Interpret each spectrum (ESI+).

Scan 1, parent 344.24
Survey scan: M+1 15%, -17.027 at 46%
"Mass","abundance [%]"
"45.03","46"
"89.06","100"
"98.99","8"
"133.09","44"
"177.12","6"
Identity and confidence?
Best ion formula, uncertain: C18H34NO5+. This spectrum alone may not be enough to confirm it. It comes off at 1.1 min.

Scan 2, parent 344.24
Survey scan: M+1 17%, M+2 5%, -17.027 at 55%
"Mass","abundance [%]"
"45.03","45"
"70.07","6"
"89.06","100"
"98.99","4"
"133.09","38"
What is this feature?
Best ion formula, uncertain: C18H34NO5+. This spectrum alone may not be enough to confirm it. It comes off at 1.1 min.

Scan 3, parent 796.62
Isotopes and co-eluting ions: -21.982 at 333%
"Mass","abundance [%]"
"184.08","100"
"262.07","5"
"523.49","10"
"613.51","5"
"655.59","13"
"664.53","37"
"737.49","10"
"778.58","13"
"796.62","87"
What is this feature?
Best ion formula, uncertain: C46H87NO7P+. It comes off at 1.8 min.

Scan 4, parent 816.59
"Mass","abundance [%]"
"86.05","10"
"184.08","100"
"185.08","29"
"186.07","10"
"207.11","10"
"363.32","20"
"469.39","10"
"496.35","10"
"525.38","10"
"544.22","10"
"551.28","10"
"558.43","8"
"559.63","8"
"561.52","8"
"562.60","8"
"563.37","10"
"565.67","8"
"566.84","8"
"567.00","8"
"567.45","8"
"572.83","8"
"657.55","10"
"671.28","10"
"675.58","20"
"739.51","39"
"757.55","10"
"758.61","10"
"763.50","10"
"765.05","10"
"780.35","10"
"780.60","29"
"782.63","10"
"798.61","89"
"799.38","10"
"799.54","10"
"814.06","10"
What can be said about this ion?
Best ion formula, uncertain: C44H84N2O9P+. What was isolated is the M+1 isotope of that ion. It comes off at 1.8 min.

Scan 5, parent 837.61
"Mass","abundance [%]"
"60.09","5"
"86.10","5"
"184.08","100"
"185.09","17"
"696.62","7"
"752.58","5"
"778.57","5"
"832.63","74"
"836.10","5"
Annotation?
Best ion formula, uncertain: C47H86N2O8P+. It comes off at 1.9 min.

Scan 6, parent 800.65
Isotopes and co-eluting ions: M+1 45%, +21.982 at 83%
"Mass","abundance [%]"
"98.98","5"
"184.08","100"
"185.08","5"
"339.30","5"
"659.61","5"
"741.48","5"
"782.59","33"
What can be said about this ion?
Best ion formula, uncertain: C46H91NO7P+. It comes off at 1.9 min.

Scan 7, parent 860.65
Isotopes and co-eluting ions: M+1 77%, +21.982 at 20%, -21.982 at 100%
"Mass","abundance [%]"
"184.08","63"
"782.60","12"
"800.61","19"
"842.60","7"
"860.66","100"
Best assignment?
Best ion formula, uncertain: C51H91NO7P+. It comes off at 1.9 min.

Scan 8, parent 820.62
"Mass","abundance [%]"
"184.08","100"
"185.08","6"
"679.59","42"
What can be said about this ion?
Best ion formula, uncertain: C48H87NO7P+. It comes off at 2.0 min.

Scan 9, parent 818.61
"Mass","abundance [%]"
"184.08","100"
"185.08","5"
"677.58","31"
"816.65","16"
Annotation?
Ion C48H85NO7P+, likely [M+H]+ of C48H84NO7P; structure open. Likely class: Glycerophospholipids. It comes off at 2.0 min.

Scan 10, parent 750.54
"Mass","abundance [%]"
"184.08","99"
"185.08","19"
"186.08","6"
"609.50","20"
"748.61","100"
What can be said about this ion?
Best ion formula, uncertain: C43H77NO7P+. A better scan would help confirm this. It comes off at 2.1 min.

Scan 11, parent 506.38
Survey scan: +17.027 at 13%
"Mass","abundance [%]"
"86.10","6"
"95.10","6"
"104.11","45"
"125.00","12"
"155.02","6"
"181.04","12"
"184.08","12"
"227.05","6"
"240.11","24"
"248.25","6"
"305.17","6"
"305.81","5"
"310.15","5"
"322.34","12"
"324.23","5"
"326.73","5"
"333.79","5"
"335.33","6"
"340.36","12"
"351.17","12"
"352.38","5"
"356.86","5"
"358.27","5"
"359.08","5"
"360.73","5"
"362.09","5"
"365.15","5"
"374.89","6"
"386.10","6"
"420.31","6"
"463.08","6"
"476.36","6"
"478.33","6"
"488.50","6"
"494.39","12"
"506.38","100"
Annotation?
Best ion formula, uncertain: C30H52NO5+. This spectrum alone may not be enough to confirm it. It comes off at 2.4 min.

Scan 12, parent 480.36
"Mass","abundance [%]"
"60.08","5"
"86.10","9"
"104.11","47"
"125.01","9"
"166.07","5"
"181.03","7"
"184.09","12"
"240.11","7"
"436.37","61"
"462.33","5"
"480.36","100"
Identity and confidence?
Best ion formula, uncertain: C28H50NO5+. This spectrum alone may not be enough to confirm it. It comes off at 2.5 min.

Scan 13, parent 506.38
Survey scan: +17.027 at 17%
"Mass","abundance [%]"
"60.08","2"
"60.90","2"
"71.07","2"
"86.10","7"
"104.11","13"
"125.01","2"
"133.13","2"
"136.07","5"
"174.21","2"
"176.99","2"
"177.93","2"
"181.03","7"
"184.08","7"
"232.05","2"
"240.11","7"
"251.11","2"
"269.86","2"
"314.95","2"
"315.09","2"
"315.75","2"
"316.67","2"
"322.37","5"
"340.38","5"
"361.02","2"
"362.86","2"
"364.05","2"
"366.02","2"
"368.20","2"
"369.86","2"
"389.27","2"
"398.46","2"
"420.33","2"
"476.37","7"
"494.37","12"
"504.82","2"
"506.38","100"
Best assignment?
Best ion formula, uncertain: C30H52NO5+. This spectrum alone may not be enough to confirm it. It comes off at 2.5 min.

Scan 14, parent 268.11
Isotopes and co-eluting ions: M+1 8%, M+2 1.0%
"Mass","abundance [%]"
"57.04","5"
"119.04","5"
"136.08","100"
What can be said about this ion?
Best ion formula, uncertain: C9H14N7O3+. It comes off at 2.7 min.

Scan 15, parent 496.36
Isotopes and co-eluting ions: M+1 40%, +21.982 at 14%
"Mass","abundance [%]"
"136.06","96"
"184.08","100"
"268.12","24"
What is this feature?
Best ion formula, uncertain: C28H50NO6+. This spectrum alone may not be enough to confirm it. It comes off at 2.7 min.

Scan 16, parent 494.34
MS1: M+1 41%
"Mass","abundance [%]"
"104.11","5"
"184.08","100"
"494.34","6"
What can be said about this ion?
Best ion formula, uncertain: C28H48NO6+. This spectrum alone may not be enough to confirm it. It comes off at 2.7 min.

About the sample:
MS platform: ABI Sciex 6600 TripleTOF
Run details: run type: pooled QC; material: Breast cancer cells; chromatography: Reversed phase; ACQUITY UPLC BEH Amide (100 x 2.1mm,1.7um); treatment: quality control; sample source: MCF-7 cell
Study: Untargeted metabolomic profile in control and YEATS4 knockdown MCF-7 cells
